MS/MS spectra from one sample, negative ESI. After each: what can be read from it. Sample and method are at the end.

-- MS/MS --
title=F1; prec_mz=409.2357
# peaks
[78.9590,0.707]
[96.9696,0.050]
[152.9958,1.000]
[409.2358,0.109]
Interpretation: Probably LPA 16:0, C19H39O7P, as [M-H]-. CE 27.5.
Fragment ions: 78.9590: O3P-; 96.9696: H2O4P-; 152.9958: C3H6O5P-; 409.2358: C19H38O7P- (precursor)

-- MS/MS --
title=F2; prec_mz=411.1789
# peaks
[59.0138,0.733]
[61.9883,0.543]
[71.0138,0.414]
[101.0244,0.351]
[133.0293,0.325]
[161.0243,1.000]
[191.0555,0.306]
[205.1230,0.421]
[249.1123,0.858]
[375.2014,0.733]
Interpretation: By mass alone: 101.0244 C4H5O3-, 71.0138 C3H3O2-, 59.0138 C2H3O2-. CE 27.5.

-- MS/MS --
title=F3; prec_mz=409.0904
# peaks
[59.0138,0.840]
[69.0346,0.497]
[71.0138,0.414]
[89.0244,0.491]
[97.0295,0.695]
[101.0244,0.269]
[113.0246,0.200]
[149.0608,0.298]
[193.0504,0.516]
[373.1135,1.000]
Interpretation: [M+Cl]- of C16H22O10; probably Secologanic acid, C=CC1C(OC2OC(CO)C(O)C(O)C2O)OC=C2C(=O)OC(O)CC21 or a near isomer. Likely class: Organooxygen compounds. CE 27.5.
Fragment ions: 59.0138: C2H3O2-; 69.0346: C4H5O-; 71.0138: C3H3O2-; 89.0244: C3H5O3-; 97.0295: C5H5O2-; 101.0244: C4H5O3-; 113.0246: C5H5O3-; 149.0608: C9H9O2-; 193.0504: C10H9O4-; 373.1135: C16H21O10- (HCl lost)
Ranked candidates for C16H22O10 [M+Cl]-: Secologanic acid, C=CC1C(OC2OC(CO)C(O)C(O)C2O)OC=C2C(=O)OC(O)CC21, p=0.44; Secologanate, C=CC1C(OC2OC(CO)C(O)C(O)C2O)OC=C(C(=O)O)C1CC=O, p=0.11; something else, p=0.45

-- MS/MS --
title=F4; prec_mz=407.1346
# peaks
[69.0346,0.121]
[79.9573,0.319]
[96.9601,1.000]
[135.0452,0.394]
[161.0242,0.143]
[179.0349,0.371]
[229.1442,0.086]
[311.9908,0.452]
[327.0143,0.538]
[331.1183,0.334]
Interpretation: By mass alone: 69.0346 C4H5O-. CE 27.5.

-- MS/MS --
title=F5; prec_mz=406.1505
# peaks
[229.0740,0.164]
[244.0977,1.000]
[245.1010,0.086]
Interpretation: C20H24NO8-; most likely C20H25NO8 as [M-H]-. No structure assigned. CE 27.5.
Fragment ions: 229.0740: C13H11NO3-•; 244.0977: C14H14NO3- (C6H10O5 lost)

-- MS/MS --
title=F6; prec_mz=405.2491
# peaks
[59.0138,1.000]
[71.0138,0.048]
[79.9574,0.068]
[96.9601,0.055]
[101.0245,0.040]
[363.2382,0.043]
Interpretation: Ion formula probably C20H37O8-. CE 27.5.
Fragment ions: 59.0138: C2H3O2-; 71.0138: C3H3O2-; 101.0245: C4H5O3-; 363.2382: C18H35O7- (C2H2O lost)

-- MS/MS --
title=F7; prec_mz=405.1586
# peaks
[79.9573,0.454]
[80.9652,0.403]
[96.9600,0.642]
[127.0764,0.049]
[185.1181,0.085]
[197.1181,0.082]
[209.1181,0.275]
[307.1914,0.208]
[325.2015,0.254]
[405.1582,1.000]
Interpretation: Ion formula probably C18H29O8S-. CE 27.5.
Fragment ions: 80.9652: HO3S-; 96.9600: HO4S-; 127.0764: C7H11O2-; 185.1181: C10H17O3-; 197.1181: C11H17O3-; 209.1181: C12H17O3- (C6H12O5S lost); 307.1914: C18H27O4- (H2O4S lost); 325.2015: C18H29O5- (SO3 lost); 405.1582: C18H29O8S- (precursor)

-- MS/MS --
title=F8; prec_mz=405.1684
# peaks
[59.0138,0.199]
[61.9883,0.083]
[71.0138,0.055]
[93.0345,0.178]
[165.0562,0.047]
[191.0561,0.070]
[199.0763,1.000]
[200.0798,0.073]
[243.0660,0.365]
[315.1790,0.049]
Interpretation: By mass alone: 93.0345 C6H5O-, 71.0138 C3H3O2-, 59.0138 C2H3O2-. CE 27.5.

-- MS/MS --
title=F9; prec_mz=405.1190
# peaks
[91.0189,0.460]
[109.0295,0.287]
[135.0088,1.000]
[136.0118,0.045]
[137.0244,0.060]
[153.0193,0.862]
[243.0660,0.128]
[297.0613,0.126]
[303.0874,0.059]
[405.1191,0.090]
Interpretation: [M-H]- of C20H22O9; a weak lead is O=C(OCc1ccccc1)c1ccc(OC2OC(CO)C(O)C(O)C2O)cc1O or something close to it. CE 27.5.
Fragment ions: 109.0295: C6H5O2-; 137.0244: C7H5O3-; 153.0193: C7H5O4-; 243.0660: C14H11O4- (C6H10O5 lost); 297.0613: C13H13O8- (C7H8O lost); 303.0874: C16H15O6- (C4H6O3 lost); 405.1191: C20H21O9- (precursor)
Ranked candidates for C20H22O9 [M-H]-: O=C(OCc1ccccc1)c1c(O)cccc1OC1OC(CO)C(O)C(O)C1O, p=0.30; O=C(OCc1ccccc1)c1ccc(OC2OC(CO)C(O)C(O)C2O)cc1O, p=0.03; trichocarpin, O=C(OCc1ccccc1)c1cc(O)ccc1OC1OC(CO)C(O)C(O)C1O, p=0.03; something else, p=0.64

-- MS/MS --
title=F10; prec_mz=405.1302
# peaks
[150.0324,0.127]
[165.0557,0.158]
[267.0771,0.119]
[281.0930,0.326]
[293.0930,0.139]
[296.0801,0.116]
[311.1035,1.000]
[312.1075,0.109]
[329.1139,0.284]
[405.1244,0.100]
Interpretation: Ion formula probably C19H21N2O8-. CE 27.5.
Fragment ions: 150.0324: C8H6O3-•; 165.0557: C9H9O3-; 267.0771: C15H11N2O3- (C4H10O5 lost); 281.0930: C16H13N2O3- (C3H8O5 lost); 293.0930: C17H13N2O3- (C2H8O5 lost); 296.0801: C16H12N2O4-•; 311.1035: C17H15N2O4- (C2H6O4 lost); 329.1139: C17H17N2O5- (C2H4O3 lost)

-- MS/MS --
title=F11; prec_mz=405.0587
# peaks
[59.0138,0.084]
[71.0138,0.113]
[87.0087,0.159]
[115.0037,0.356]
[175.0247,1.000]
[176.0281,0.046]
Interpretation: By mass alone: 115.0037 C4H3O4-, 87.0087 C3H3O3-, 71.0138 C3H3O2-, 59.0138 C2H3O2-. Tentative formulas, best first: C9H19N4O10P2- (score 0.25, explains 98%); C17H13N2O10- (score 0.09, explains 91%). CE 27.5.

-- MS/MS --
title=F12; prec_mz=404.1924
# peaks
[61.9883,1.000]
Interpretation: Tentative formulas, best first: C18H30NO9- (score 0.83, explains 75%). CE 27.5.

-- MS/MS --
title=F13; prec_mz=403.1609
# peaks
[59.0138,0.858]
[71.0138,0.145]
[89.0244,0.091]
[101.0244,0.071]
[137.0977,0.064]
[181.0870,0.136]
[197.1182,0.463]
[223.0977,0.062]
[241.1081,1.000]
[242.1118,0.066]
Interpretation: [M-H]- of C18H28O10; a weak lead is CC(=CC=CCC(C)C(O)CC(=O)O)C(=O)OC1OC(CO)C(O)C(O)C1O or something close to it. CE 27.5.
Fragment ions: 59.0138: C2H3O2-; 71.0138: C3H3O2-; 89.0244: C3H5O3-; 101.0244: C4H5O3-; 137.0977: C9H13O-; 181.0870: C10H13O3-; 197.1182: C11H17O3-; 223.0977: C12H15O4- (C6H12O6 lost); 241.1081: C12H17O5- (C6H10O5 lost)

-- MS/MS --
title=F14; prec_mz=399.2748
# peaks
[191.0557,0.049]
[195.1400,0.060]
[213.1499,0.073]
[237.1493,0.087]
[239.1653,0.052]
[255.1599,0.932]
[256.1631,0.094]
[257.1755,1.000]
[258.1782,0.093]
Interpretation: C22H39O6-; most likely C22H40O6 as [M-H]-. No structure assigned. CE 27.5.
Fragment ions: 191.0557: C7H11O6-; 195.1400: C12H19O2-; 213.1499: C12H21O3- (C10H18O3 lost); 237.1493: C14H21O3- (C8H18O3 lost); 239.1653: C14H23O3- (C8H16O3 lost); 255.1599: C14H23O4- (C8H16O2 lost); 257.1755: C14H25O4- (C8H14O2 lost)

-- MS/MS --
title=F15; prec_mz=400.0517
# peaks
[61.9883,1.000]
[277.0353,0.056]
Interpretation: Ion formula probably C15H14NO12-. CE 27.5.
Fragment ions: 277.0353: C13H9O7- (C2H5NO5 lost)

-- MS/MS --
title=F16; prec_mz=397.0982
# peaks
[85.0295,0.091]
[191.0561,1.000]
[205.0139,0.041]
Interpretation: Tentative formulas, best first: C14H21O13- (score 0.74, explains 76%). Assuming C14H21O13-: assigned ions: 191.0561 C7H11O6-, 85.0295 C4H5O2-. CE 27.5.

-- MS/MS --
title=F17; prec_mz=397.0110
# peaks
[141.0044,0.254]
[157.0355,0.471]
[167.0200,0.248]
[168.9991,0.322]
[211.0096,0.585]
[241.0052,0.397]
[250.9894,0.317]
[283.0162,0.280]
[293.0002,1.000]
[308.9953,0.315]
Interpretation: No confident match or formula. CE 27.5.

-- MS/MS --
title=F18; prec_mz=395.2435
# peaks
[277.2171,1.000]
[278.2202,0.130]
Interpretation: Ion formula probably C22H35O6-. CE 27.5.
Fragment ions: 277.2171: C18H29O2- (C4H6O4 lost)

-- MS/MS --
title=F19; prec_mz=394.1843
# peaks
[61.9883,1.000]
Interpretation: Tentative formulas, best first: C16H32N3O4S2- (score 0.12, explains 78%). CE 27.5.

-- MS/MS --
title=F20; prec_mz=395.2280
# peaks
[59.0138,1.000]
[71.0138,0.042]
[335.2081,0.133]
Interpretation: C18H35O9-; most likely C16H32O7 as [M+CH3COO]-. No structure assigned. Likely class: Fatty Acyls. CE 27.5.
Fragment ions: 59.0138: C2H3O2-; 71.0138: C3H3O2-; 335.2081: C16H31O7- (C2H4O2 lost)

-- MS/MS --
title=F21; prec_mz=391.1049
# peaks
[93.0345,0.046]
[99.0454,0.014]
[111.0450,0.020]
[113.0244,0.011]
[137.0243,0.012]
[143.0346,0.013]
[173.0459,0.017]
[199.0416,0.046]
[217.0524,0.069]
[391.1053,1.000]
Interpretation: By mass alone: 173.0459 C7H9O5-, 113.0244 C5H5O3-, 99.0454 C5H7O2-, 93.0345 C6H5O-. CE 27.5.

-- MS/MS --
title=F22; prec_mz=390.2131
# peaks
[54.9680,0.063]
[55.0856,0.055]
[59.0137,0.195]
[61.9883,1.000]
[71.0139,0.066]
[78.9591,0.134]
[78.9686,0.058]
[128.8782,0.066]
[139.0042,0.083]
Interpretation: Ion formula probably C18H32NO8-. CE 27.5.
Fragment ions: 59.0137: C2H3O2-; 71.0139: C3H3O2-

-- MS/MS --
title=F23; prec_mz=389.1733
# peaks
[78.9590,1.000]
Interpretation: Ion formula probably C18H30O7P-. CE 27.5.
Fragment ions: 78.9590: O3P-

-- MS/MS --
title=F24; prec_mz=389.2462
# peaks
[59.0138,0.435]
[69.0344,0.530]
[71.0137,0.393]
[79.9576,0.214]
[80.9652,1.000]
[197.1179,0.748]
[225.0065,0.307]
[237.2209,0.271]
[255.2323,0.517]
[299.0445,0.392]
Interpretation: By mass alone: 71.0137 C3H3O2-, 69.0344 C4H5O-, 59.0138 C2H3O2-. CE 27.5.

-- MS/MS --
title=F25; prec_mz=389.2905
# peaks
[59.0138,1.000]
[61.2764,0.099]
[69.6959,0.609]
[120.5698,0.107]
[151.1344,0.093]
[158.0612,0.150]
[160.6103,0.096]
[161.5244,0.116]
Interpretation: C21H41O6-; most likely C21H42O6 as [M-H]-. No structure assigned. CE 27.5.
Fragment ions: 59.0138: C2H3O2-

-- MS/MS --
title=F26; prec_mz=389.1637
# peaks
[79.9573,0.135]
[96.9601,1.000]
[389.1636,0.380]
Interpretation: C18H29O7S-; most likely C18H30O7S as [M-H]-. No structure assigned. CE 27.5.
Fragment ions: 96.9601: HO4S-; 389.1636: C18H29O7S- (precursor)

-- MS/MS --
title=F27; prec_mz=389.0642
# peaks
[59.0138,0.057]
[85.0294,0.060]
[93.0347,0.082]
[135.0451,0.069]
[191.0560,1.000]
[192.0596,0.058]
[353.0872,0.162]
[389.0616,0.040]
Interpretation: Tentatively Chlorogenic Acid, O=C(C=Cc1ccc(O)c(O)c1)OC1CC(O)(C(=O)O)CC(O)C1O (C16H18O9, [M+Cl]-). Likely class: Organooxygen compounds. CE 27.5.
Fragment ions: 59.0138: C2H3O2-; 85.0294: C4H5O2-; 93.0347: C6H5O-; 135.0451: C8H7O2-; 191.0560: C7H11O6- (C9H7ClO3 lost); 353.0872: C16H17O9- (HCl lost); 389.0616: C16H18ClO9- (precursor)
Ranked candidates for C16H18O9 [M+Cl]-: Chlorogenic Acid, O=C(C=Cc1ccc(O)c(O)c1)OC1CC(O)(C(=O)O)CC(O)C1O, p=0.55; Cryptochlorogenic acid, O=C(C=Cc1ccc(O)c(O)c1)OC1C(O)CC(O)(C(=O)O)CC1O, p=0.14; 1-Caffeoylquinic acid, O=C(C=Cc1ccc(O)c(O)c1)OC1(C(=O)O)CC(O)C(O)C(O)C1, p=0.08; O=C(C=Cc1ccc(O)c(O)c1)OC(=O)C1(O)CC(O)C(O)C(O)C1, p=0.07; something else, p=0.16

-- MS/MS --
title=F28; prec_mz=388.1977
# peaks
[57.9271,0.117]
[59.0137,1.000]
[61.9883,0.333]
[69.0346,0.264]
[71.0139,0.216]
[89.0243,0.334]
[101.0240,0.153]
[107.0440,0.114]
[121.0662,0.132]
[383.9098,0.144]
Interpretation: Ion formula probably C18H30NO8-. CE 27.5.
Fragment ions: 59.0137: C2H3O2-; 69.0346: C4H5O-; 71.0139: C3H3O2-; 89.0243: C3H5O3-; 101.0240: C4H5O3-; 121.0662: C8H9O-

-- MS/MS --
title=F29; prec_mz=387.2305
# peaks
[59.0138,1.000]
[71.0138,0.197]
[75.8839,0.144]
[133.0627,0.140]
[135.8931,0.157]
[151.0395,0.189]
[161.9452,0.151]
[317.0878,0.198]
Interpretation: By mass alone: 71.0138 C3H3O2-, 59.0138 C2H3O2-. CE 27.5.

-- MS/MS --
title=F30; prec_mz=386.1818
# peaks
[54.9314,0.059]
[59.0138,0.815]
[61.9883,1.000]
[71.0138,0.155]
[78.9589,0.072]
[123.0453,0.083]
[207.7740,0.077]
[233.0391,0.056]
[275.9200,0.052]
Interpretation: Tentative formulas, best first: C18H28NO8- (score 0.83, explains 67%). Assuming C18H28NO8-: main product ions: 123.0453 C7H7O2-, 71.0138 C3H3O2-, 59.0138 C2H3O2-. CE 27.5.

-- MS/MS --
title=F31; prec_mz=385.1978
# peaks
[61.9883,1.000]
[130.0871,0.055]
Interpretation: Ion formula probably C18H29N2O7-. CE 27.5.
Fragment ions: 130.0871: C6H12NO2-

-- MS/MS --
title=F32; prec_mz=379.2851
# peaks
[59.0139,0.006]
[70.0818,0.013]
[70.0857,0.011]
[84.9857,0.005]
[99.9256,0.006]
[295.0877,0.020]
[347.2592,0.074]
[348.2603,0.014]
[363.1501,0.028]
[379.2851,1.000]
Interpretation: C23H39O4-; most likely C23H40O4 as [M-H]-. No structure assigned. CE 27.5.

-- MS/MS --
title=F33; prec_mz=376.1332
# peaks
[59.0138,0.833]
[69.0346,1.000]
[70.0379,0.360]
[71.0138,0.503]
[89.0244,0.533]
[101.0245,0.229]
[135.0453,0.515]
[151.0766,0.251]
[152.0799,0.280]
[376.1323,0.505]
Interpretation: By mass alone: 101.0245 C4H5O3-, 89.0244 C3H5O3-, 71.0138 C3H3O2-, 69.0346 C4H5O-, 59.0138 C2H3O2-. Tentative formulas, best first: C18H22N3O4S- (score 0.24, explains 72%). CE 27.5.

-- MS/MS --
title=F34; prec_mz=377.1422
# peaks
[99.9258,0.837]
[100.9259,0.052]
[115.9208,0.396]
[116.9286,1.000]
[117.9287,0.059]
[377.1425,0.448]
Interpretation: Likely iron adduct ion: FeC16H32NO3Cl-. CE 27.5.

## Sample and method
Study organism: Nyssa sinensis
Mass spectrometer: Q Exactive
Project: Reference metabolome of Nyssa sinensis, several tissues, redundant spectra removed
